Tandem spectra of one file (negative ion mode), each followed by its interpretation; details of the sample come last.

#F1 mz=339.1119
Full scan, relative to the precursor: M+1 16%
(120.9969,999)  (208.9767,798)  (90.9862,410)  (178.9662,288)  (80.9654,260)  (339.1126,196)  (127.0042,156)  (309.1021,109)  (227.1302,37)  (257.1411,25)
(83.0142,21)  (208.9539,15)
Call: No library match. Ranked ion formulas (unconfirmed): C13H23O8S- (98% of fragment height). If C13H23O8S-: fragment formulas: 309.1021 C12H21O7S-, 208.9767 C5H5O7S-, 178.9662 C4H3O6S-, 127.0042 C5H3O4-, 120.9969 C3H5O3S-, 90.9862 C2H3O2S-, 80.9654 HO3S-. Neutral losses: CH2O to 309.1021. It comes off at 225 s. Collision energy 30.

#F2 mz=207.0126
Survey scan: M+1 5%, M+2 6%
(207.0128,999) [C10H7O3S- precursor]  (143.0507,38) [C10H7O- (loss of O2S)]  (161.0456,13)  (73.0299,7)  (79.9579,7)  (171.9602,6)
Call: [M-H]- of C10H8O3S; best candidate, uncertain: 2-Naphthalenesulfonic acid, O=S(=O)(O)c1ccc2ccccc2c1. Class: Naphthalenes. (p = 0.69). It comes off at 222 s. Collision energy 30.
Candidates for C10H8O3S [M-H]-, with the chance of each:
  2-Naphthalenesulfonic acid, O=S(=O)(O)c1ccc2ccccc2c1: 0.69
  1-naphthalenesulfonate, O=S(=O)(O)c1cccc2ccccc12: 0.25
  not listed: 0.06

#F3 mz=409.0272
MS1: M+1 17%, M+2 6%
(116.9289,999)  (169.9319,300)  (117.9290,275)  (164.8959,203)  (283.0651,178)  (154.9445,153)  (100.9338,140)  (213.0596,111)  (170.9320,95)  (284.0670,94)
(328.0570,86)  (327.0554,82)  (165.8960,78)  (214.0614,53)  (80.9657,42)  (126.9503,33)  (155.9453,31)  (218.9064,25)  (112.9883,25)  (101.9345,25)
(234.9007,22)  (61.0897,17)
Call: Likely inorganic or metal-containing ion. (p = 0.80). It comes off at 223 s. Collision energy 30.

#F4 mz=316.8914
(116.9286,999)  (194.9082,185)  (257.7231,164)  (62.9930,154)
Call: Likely inorganic or metal-containing ion. (p = 0.65). It comes off at 227 s. Collision energy 30.

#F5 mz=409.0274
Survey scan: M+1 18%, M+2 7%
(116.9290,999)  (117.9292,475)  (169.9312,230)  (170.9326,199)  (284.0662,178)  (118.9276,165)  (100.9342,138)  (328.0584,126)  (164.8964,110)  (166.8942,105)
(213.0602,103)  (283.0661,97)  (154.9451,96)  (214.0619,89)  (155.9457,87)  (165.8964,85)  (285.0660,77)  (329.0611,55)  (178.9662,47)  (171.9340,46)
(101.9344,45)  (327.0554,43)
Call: Likely inorganic or metal-containing ion. (p = 0.80). It comes off at 224 s. Collision energy 30.

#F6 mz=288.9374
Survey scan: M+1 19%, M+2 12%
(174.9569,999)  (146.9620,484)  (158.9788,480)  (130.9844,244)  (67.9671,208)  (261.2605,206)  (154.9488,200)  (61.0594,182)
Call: Likely inorganic or metal-containing ion. (p = 0.80). It comes off at 228 s. Collision energy 30.

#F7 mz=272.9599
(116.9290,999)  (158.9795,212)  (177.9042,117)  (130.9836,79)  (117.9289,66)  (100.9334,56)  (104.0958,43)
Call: Likely inorganic or metal-containing ion. (p = 0.80) The spectrum may be mixed. It comes off at 229 s. Collision energy 30.

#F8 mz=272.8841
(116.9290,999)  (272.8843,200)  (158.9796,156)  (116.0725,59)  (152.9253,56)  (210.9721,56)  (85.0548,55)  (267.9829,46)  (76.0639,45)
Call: Likely inorganic or metal-containing ion. (p = 0.80). It comes off at 228 s. Collision energy 30.

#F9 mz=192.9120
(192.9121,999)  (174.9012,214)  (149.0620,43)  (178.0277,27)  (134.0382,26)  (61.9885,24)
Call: Likely inorganic or metal-containing ion. This scan alone may not settle the call. (p = 0.78). It comes off at 228 s. Collision energy 30.

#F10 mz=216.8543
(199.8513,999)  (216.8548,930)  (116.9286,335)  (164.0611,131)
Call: Likely inorganic or metal-containing ion. This scan alone may not settle the call. (p = 0.78). It comes off at 227 s. Collision energy 30.

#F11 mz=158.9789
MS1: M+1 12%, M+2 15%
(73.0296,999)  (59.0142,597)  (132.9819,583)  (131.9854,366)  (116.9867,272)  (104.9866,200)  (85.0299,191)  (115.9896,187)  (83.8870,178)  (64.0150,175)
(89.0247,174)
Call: Likely magnesium adduct ion: MgC3H3O6-. This scan alone may not settle the call. (p = 0.84). It comes off at 229 s. Collision energy 30.

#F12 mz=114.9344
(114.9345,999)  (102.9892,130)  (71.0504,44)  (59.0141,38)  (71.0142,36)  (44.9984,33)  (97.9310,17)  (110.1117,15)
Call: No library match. No formula scored well. It comes off at 229 s. Collision energy 30.

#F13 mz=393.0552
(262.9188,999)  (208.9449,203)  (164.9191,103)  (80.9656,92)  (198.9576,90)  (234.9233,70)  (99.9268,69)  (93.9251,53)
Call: Likely inorganic or metal-containing ion. (p = 0.80). It comes off at 223 s. Collision energy 30.

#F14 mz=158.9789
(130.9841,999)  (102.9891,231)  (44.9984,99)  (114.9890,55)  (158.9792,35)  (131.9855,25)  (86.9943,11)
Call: Likely magnesium adduct ion: MgC3H3O6-. (p = 0.86). It comes off at 226 s. Collision energy 30.

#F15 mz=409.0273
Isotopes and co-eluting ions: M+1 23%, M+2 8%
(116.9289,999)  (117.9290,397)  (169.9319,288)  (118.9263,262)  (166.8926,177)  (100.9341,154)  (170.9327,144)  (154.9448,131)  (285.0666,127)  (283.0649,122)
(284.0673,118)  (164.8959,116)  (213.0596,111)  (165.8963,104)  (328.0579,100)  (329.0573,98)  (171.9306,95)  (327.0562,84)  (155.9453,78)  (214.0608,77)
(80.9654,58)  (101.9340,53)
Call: Likely inorganic or metal-containing ion. (p = 0.80). It comes off at 224 s. Collision energy 30.

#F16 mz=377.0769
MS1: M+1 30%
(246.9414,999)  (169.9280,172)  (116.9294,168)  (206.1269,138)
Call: Likely inorganic or metal-containing ion. (p = 0.65). It comes off at 227 s. Collision energy 30.

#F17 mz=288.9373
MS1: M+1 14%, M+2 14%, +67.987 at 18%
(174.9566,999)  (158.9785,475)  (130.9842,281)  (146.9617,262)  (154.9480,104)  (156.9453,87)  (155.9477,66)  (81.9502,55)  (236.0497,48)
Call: Likely inorganic or metal-containing ion. (p = 0.80). It comes off at 222 s. Collision energy 30.

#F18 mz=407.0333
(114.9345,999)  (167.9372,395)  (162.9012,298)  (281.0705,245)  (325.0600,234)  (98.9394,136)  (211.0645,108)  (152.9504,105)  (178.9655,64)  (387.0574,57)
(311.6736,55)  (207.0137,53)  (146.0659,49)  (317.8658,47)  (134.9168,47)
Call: Likely inorganic or metal-containing ion. (p = 0.80). It comes off at 225 s. Collision energy 30.

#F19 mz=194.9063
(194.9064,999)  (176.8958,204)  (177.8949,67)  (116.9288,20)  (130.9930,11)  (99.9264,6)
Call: Likely inorganic or metal-containing ion. (p = 0.65). It comes off at 227 s. Collision energy 30.

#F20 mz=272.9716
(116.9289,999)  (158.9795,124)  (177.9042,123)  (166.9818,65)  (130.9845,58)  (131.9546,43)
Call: Likely inorganic or metal-containing ion. (p = 0.80) The spectrum may be mixed. It comes off at 228 s. Collision energy 30.

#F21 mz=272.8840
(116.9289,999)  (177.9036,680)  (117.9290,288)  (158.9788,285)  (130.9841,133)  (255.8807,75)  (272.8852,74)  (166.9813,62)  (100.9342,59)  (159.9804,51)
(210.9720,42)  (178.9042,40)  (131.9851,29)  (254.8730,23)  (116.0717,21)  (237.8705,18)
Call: Likely inorganic or metal-containing ion. (p = 0.80). It comes off at 228 s. Collision energy 30.

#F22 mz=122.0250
(122.0251,999) [C6H4NO2- precursor]  (94.0302,263) [C5H4NO- (loss of CO)]  (119.1334,143)
Call: Likely formula C6H5NO2 ([M-H]-, ion C6H4NO2-). This scan alone may not settle the call. (p = 0.83). It comes off at 229 s. Collision energy 30.
Candidates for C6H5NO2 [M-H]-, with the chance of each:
  5-iminocyclohex-3-ene-1,2-dione, N=C1C=CC(=O)C(=O)C1: 0.13
  5-propa-1,2-dienyl-1,2-oxazol-3-one, C=C=Cc1cc(=O)[nH]o1: 0.05
  5-hydroxypyridine-2-carbaldehyde, O=Cc1ccc(O)cn1: 0.03
  not listed: 0.79

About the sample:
MS platform: Thermo Orbitrap Exploris 120
This injection: method: negative ion mode; material: sterilized milk culture; group: thermophile; treatment: thermophilic isolate inoculated, 55 C for 48 hours; strain: isolate FR1; chromatography: Reversed phase; ACQUITY UPLC HSS T3 (150 x 2.1mm,1.8um)
Project: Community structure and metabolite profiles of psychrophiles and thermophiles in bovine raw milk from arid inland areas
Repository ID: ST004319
